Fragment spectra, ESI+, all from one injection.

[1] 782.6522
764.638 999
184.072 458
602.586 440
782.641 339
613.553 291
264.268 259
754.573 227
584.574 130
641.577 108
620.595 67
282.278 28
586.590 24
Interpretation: Precursor loses H2O to 764.638, C6H12O6 to 602.586. No confident formula. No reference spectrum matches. Observed at 7.5 min.

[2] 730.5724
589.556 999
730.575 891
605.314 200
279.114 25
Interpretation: Ion formula probably C41H81NO7P+. Likely class: Glycerophospholipids. Observed at 7.5 min.
Peak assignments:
- 589.556 C39H73O3+
- 730.575 C41H81NO7P+ precursor

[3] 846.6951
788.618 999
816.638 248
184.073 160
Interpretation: Tentatively the lipid HexCer 42:1;O4 (C48H93NO10, [M+H]+). What was isolated is the M+2 isotope of that ion. Observed at 7.5 min.

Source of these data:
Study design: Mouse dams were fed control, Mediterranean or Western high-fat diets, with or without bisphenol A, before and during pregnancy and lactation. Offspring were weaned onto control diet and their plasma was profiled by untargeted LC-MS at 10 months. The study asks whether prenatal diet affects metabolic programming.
This injection: run type: pooled QC
Project: Metabolomics Workbench ST000670 - GNPS - Exposure to high fat diets and bisphenol
